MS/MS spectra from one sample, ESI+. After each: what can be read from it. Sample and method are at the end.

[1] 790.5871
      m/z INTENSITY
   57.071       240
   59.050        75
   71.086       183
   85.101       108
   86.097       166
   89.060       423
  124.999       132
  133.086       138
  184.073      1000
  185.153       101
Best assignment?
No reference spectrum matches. No confident formula. Small ions: 133.086 C6H13O3+, 89.060 C4H9O2+, 86.097 C5H12N+, 85.101 C6H13+, 71.086 C5H11+, 59.050 C3H7O+, 57.071 C4H9+. Commonly read as 89.060 (polyethylene glycol unit), though other structures fit.

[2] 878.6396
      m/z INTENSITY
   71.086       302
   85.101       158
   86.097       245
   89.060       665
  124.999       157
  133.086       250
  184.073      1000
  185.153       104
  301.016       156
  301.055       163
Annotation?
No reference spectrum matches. No confident formula. Small ions: 133.086 C6H13O3+, 89.060 C4H9O2+, 86.097 C5H12N+, 85.101 C6H13+, 71.086 C5H11+. Commonly read as 133.086 (polyethylene glycol unit), 89.060 (polyethylene glycol unit), though other structures fit.

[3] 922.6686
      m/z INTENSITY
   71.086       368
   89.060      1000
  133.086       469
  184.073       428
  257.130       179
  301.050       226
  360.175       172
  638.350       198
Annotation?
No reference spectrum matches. No confident formula. Small ions: 133.086 C6H13O3+, 89.060 C4H9O2+, 71.086 C5H11+. Commonly read as 133.086 (polyethylene glycol unit), 89.060 (polyethylene glycol unit), though other structures fit.

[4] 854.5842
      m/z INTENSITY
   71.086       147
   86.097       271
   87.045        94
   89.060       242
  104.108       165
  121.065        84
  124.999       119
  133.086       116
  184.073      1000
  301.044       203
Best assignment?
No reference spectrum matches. No confident formula. Small ions: 133.086 C6H13O3+, 121.065 C8H9O+, 104.108 C5H14NO+, 89.060 C4H9O2+, 87.045 C4H7O2+, 86.097 C5H12N+, 71.086 C5H11+. Commonly read as 104.108 (choline), 89.060 (polyethylene glycol unit), though other structures fit.

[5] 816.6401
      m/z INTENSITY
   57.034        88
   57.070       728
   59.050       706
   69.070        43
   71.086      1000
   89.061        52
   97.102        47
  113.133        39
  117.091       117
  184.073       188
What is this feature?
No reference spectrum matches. No confident formula. Small ions: 117.091 C6H13O2+, 71.086 C5H11+, 59.050 C3H7O+, 57.070 C4H9+.

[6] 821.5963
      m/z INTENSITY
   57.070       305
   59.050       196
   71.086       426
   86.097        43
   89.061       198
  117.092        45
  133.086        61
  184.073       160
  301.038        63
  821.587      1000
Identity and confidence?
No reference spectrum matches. No confident formula. Small ions: 133.086 C6H13O3+, 117.092 C6H13O2+, 86.097 C5H12N+, 71.086 C5H11+, 59.050 C3H7O+, 57.070 C4H9+.

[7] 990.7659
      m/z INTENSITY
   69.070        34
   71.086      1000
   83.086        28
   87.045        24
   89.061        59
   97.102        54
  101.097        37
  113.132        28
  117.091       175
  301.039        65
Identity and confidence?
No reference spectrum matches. No confident formula. Small ions: 117.091 C6H13O2+, 97.102 C7H13+, 71.086 C5H11+.

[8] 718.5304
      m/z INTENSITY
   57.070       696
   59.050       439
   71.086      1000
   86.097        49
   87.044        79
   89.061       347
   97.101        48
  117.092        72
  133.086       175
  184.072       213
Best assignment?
Ion formula probably C35H76NO13+. (p = 0.56).
Fragment ions: 184.072 C9H12O4+•; 133.086 C6H13O3+; 117.092 C6H13O2+; 97.101 C7H13+; 89.061 C4H9O2+; 87.044 C4H7O2+; 71.086 C5H11+; 59.050 C3H7O+; 57.070 C4H9+
Possible structures for C35H72O13 [M+NH4]+ (probability): CCCCCCCCOCC(C)OCC(C)OCC(C)OCCOCCOCCOCCOCCOCCOCCOCCOCCO (in silico), p=21%; none of these, p=79%

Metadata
Species named by the depositors: Rattus norvegicus
Instrument: Thermo Q Exactive HF-X Orbitrap
This injection: method: positive ion mode, reversed phase HSS T3; material: Rat H9C2 cell line; chromatography: Reversed phase; ACQUITY UPLC HSS T3 (100 x 2.1mm,1.8um)
Study: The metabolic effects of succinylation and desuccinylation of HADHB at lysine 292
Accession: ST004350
